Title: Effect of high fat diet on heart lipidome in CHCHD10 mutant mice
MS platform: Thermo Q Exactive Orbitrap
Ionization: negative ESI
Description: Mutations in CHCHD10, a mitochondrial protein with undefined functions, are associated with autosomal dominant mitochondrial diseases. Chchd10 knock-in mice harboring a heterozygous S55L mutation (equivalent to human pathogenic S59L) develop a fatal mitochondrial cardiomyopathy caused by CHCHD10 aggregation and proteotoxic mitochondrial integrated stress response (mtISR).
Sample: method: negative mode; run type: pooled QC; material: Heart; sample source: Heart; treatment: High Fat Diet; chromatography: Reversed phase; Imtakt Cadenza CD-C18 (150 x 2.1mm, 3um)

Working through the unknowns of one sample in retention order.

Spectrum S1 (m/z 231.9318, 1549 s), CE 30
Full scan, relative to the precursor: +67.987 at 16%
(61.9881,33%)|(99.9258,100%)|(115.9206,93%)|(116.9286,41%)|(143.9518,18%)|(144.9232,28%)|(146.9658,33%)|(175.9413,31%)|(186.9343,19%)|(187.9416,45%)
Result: Reads as inorganic or metal-containing ion.

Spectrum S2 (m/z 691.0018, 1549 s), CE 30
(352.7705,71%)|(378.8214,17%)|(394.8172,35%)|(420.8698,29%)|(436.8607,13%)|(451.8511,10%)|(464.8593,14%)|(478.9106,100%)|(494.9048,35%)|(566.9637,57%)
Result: Reads as inorganic or metal-containing ion.

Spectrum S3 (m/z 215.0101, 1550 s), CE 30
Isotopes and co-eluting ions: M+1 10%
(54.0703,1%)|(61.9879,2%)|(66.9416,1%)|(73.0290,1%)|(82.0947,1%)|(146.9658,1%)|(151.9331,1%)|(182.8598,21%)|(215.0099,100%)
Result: Reads as inorganic or metal-containing ion.

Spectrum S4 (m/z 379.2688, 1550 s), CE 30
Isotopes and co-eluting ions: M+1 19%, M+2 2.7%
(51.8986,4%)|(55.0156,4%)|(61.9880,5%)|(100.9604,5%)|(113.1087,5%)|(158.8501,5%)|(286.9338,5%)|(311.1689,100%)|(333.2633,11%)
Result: Mass differences fit CH2O2 to 333.2633.

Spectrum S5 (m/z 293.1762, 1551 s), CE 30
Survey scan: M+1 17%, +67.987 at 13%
(71.0135,4%)|(192.1159,8%)|(193.1596,20%) C13H21O-|(220.1468,41%) C14H20O2-•|(221.1546,100%) C14H21O2- (C3H4O2 lost)|(236.1055,90%) C13H16O4-•|(249.1859,9%) C16H25O2- (CO2 lost)|(293.1764,22%) C17H25O4- (precursor)
Result: Likely CC(C)(C)C1=CC(O)(CCC(=O)O)C=C(C(C)(C)C)C1=O or a close isomer (C17H26O4, [M-H]-).
Structure candidates for C17H26O4 [M-H]-, most likely first: CC(C)(C)C1=CC(O)(CCC(=O)O)C=C(C(C)(C)C)C1=O 46% | something else 54%

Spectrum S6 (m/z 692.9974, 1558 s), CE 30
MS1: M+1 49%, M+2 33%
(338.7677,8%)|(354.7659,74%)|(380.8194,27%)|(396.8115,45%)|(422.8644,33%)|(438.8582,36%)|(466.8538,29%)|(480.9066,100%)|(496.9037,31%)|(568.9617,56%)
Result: Reads as inorganic or metal-containing ion.

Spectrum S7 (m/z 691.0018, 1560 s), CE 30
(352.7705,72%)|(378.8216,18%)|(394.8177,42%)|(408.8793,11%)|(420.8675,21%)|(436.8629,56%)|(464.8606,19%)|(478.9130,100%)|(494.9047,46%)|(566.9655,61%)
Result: Reads as inorganic or metal-containing ion.

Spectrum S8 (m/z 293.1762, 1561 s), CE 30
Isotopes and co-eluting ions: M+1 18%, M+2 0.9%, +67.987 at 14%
(71.0136,3%)|(192.1161,8%)|(193.1596,25%) C13H21O-|(220.1468,38%) C14H20O2-•|(221.1545,100%) C14H21O2- (C3H4O2 lost)|(236.1053,93%) C13H16O4-•|(249.1857,9%) C16H25O2- (CO2 lost)|(293.1770,20%) C17H25O4- (precursor)
Result: Likely CC(C)(C)C1=CC(O)(CCC(=O)O)C=C(C(C)(C)C)C1=O or a close isomer (C17H26O4, [M-H]-). Likely class: Prenol lipids.
Structure candidates for C17H26O4 [M-H]-, most likely first: CC(C)(C)C1=CC(O)(CCC(=O)O)C=C(C(C)(C)C)C1=O 46% | something else 54%

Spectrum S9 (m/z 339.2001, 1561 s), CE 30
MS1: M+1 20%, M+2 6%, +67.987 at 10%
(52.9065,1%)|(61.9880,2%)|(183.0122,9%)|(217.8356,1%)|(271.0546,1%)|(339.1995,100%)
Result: Ranked ion formulas (unconfirmed): C19H31O3S-, score 0.46.

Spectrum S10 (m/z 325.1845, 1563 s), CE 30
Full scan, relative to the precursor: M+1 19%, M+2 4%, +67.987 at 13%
(61.9880,1%)|(115.9885,1%)|(128.8430,1%)|(183.0117,8%) C8H7O3S-|(325.1842,100%) C18H29O3S- (precursor)
Result: Ion formula probably C18H29O3S-.
Structure candidates for C18H30O3S [M-H]-, most likely first: Dodecylbenzenesulfonic acid, CCCCCCCCCCCCc1ccc(S(=O)(=O)O)cc1 30% | 4-dodecan-3-ylbenzenesulfonic acid, CCCCCCCCCC(CC)c1ccc(S(=O)(=O)O)cc1 4% | something else 66%

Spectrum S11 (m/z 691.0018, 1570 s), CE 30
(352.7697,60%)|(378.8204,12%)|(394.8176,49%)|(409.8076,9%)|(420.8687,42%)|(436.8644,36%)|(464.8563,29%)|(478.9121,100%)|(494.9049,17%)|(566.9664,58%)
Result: Reads as inorganic or metal-containing ion.

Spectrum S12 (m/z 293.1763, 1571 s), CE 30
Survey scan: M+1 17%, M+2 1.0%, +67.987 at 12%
(192.1157,10%)|(193.1593,17%) C13H21O-|(220.1466,38%) C14H20O2-•|(221.1545,100%) C14H21O2- (C3H4O2 lost)|(236.1053,85%) C13H16O4-•|(249.1859,8%) C16H25O2- (CO2 lost)|(293.1774,17%) C17H25O4- (precursor)
Result: Likely CC(C)(C)C1=CC(O)(CCC(=O)O)C=C(C(C)(C)C)C1=O or a close isomer (C17H26O4, [M-H]-).
Structure candidates for C17H26O4 [M-H]-, most likely first: CC(C)(C)C1=CC(O)(CCC(=O)O)C=C(C(C)(C)C)C1=O 46% | something else 54%

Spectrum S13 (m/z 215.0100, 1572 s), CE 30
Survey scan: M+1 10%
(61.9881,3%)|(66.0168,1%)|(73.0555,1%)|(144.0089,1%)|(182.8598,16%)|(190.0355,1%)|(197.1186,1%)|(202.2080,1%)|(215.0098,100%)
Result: Reads as inorganic or metal-containing ion.

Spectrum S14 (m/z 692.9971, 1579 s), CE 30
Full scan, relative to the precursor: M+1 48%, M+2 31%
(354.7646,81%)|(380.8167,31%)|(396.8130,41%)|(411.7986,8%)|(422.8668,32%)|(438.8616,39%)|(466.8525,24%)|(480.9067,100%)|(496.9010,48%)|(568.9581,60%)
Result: Reads as inorganic or metal-containing ion.

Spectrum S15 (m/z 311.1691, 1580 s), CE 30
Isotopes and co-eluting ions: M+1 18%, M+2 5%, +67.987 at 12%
(113.9432,1%)|(174.9553,1%)|(183.0119,9%) C8H7O3S-|(230.0261,1%)|(277.7538,1%)|(311.1686,100%) C17H27O3S- (precursor)
Result: Ion formula probably C17H27O3S-. This scan alone may not settle the call.
Structure candidates for C17H28O3S [M-H]-, most likely first: 4-undecan-3-ylbenzenesulfonic acid, CCCCCCCCC(CC)c1ccc(S(=O)(=O)O)cc1 21% | C11-LAS, CCCCCCC(CCCC)c1ccc(S(=O)(=O)O)cc1 7% | 4-undecylbenzenesulfonic acid, CCCCCCCCCCCc1ccc(S(=O)(=O)O)cc1 3% | something else 69%

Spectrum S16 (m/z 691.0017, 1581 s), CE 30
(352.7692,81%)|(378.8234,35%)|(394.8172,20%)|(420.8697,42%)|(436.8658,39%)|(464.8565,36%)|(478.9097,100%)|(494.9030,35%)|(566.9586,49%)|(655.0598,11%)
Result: Reads as inorganic or metal-containing ion.

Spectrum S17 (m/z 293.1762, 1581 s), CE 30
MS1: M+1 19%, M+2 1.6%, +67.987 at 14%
(71.0136,4%) C3H3O2-|(192.1152,8%)|(193.1593,23%) C13H21O-|(220.1466,43%) C14H20O2-•|(221.1546,98%) C14H21O2- (C3H4O2 lost)|(236.1052,100%) C13H16O4-•|(249.1854,9%) C16H25O2- (CO2 lost)|(293.1769,19%) C17H25O4- (precursor)
Result: Likely CC(C)(C)C1=CC(O)(CCC(=O)O)C=C(C(C)(C)C)C1=O or a close isomer (C17H26O4, [M-H]-).
Structure candidates for C17H26O4 [M-H]-, most likely first: CC(C)(C)C1=CC(O)(CCC(=O)O)C=C(C(C)(C)C)C1=O 46% | something else 54%

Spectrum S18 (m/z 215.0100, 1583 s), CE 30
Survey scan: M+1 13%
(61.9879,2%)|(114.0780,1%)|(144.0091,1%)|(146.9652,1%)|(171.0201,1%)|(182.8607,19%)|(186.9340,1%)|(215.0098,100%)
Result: Reads as inorganic or metal-containing ion.

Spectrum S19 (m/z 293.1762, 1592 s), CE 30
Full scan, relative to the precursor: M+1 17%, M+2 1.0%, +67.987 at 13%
(71.0134,6%) C3H3O2-|(136.0893,3%)|(192.1156,8%)|(193.1594,22%) C13H21O-|(220.1469,53%) C14H20O2-•|(221.1546,99%) C14H21O2- (C3H4O2 lost)|(236.1051,100%) C13H16O4-•|(236.1291,4%)|(249.1861,7%) C16H25O2- (CO2 lost)|(293.1781,20%) C17H25O4- (precursor)
Result: Likely CC(C)(C)C1=CC(O)(CCC(=O)O)C=C(C(C)(C)C)C1=O or a close isomer (C17H26O4, [M-H]-).
Structure candidates for C17H26O4 [M-H]-, most likely first: CC(C)(C)C1=CC(O)(CCC(=O)O)C=C(C(C)(C)C)C1=O 46% | something else 54%

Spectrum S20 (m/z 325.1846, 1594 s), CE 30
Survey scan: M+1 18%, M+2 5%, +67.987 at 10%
(106.9312,1%)|(121.9445,1%)|(183.0118,8%) C8H7O3S-|(207.2268,1%)|(325.1843,100%) C18H29O3S- (precursor)
Result: Ion formula probably C18H29O3S-.
Structure candidates for C18H30O3S [M-H]-, most likely first: Dodecylbenzenesulfonic acid, CCCCCCCCCCCCc1ccc(S(=O)(=O)O)cc1 30% | 4-dodecan-3-ylbenzenesulfonic acid, CCCCCCCCCC(CC)c1ccc(S(=O)(=O)O)cc1 3% | something else 67%

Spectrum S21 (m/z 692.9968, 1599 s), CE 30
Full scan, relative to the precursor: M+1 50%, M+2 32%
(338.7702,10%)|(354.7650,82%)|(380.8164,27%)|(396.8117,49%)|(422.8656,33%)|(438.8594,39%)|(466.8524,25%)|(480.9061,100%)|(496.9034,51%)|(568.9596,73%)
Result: Reads as inorganic or metal-containing ion.

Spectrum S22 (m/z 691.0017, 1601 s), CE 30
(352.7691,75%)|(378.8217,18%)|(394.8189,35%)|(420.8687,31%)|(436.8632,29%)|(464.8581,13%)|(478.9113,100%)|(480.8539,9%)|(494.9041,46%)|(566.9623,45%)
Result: Reads as inorganic or metal-containing ion.

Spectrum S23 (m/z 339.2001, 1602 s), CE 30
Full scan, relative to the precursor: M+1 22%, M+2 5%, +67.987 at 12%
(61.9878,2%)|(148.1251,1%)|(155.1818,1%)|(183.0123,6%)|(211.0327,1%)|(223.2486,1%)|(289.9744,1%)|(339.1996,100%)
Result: Ranked ion formulas (unconfirmed): C19H31O3S-, score 0.26.

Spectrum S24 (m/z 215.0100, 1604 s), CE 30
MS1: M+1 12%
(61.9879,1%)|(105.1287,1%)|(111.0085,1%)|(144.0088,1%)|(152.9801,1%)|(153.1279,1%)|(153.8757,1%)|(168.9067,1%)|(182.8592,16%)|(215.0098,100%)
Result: Reads as inorganic or metal-containing ion.

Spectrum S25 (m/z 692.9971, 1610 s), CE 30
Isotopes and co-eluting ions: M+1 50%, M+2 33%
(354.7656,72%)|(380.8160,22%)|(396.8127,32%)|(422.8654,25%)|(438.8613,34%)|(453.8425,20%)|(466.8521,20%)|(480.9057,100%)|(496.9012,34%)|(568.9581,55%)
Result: Reads as inorganic or metal-containing ion.

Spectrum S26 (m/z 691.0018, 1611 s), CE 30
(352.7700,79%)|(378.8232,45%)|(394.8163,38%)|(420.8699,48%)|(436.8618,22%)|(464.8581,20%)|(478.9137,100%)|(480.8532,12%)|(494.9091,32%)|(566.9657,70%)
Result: Reads as inorganic or metal-containing ion.

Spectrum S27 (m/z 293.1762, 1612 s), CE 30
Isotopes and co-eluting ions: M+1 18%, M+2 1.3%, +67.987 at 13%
(71.0135,4%)|(192.1153,9%)|(193.1600,26%) C13H21O-|(220.1466,42%) C14H20O2-•|(221.1547,100%) C14H21O2- (C3H4O2 lost)|(236.1055,90%) C13H16O4-•|(249.1850,8%) C16H25O2- (CO2 lost)|(293.1776,15%) C17H25O4- (precursor)
Result: Likely CC(C)(C)C1=CC(O)(CCC(=O)O)C=C(C(C)(C)C)C1=O or a close isomer (C17H26O4, [M-H]-).
Structure candidates for C17H26O4 [M-H]-, most likely first: CC(C)(C)C1=CC(O)(CCC(=O)O)C=C(C(C)(C)C)C1=O 46% | something else 54%

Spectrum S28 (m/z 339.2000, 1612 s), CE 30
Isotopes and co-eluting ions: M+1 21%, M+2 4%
(61.9879,4%)|(163.1132,2%) C11H15O-|(163.9697,1%)|(183.0122,5%) C8H7O3S-|(194.8736,1%)|(208.1913,1%)|(339.1996,100%) C19H31O3S- (precursor)
Result: Ion formula probably C19H31O3S-. This scan alone may not settle the call.

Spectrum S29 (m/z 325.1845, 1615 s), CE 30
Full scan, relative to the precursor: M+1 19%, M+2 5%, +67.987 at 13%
(86.0357,1%)|(183.0121,7%) C8H7O3S-|(238.9663,1%)|(325.1842,100%) C18H29O3S- (precursor)
Result: Ion formula probably C18H29O3S-.
Structure candidates for C18H30O3S [M-H]-, most likely first: Dodecylbenzenesulfonic acid, CCCCCCCCCCCCc1ccc(S(=O)(=O)O)cc1 30% | something else 70%

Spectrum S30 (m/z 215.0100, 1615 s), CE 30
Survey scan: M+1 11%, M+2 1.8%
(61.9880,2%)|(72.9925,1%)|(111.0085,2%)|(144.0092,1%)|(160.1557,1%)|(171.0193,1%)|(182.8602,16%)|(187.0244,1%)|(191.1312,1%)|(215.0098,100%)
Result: Reads as inorganic or metal-containing ion.

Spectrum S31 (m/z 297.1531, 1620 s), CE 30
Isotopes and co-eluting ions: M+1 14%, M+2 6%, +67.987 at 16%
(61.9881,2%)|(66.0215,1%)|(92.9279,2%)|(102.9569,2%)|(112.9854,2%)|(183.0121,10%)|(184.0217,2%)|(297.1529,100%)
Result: Ion formula probably C16H25O3S-. This spectrum alone may not be enough to confirm it.

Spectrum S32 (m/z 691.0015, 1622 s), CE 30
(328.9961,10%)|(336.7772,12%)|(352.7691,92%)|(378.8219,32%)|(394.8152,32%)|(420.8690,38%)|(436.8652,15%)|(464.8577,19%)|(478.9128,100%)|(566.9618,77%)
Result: Reads as inorganic or metal-containing ion.

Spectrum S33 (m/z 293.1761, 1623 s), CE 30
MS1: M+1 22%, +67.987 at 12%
(192.1160,3%)|(193.1594,18%) C13H21O-|(220.1467,44%) C14H20O2-•|(221.1547,98%) C14H21O2- (C3H4O2 lost)|(236.1052,100%) C13H16O4-•|(249.1854,3%)|(293.1768,21%) C17H25O4- (precursor)
Result: Likely CC(C)(C)C1=CC(O)(CCC(=O)O)C=C(C(C)(C)C)C1=O or a close isomer (C17H26O4, [M-H]-). Likely class: Prenol lipids.
Structure candidates for C17H26O4 [M-H]-, most likely first: CC(C)(C)C1=CC(O)(CCC(=O)O)C=C(C(C)(C)C)C1=O 46% | something else 54%

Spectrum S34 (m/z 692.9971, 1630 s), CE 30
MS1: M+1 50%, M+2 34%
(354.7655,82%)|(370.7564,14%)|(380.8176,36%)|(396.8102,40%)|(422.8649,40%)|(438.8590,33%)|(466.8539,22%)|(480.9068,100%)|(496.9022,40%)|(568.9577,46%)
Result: Reads as inorganic or metal-containing ion.
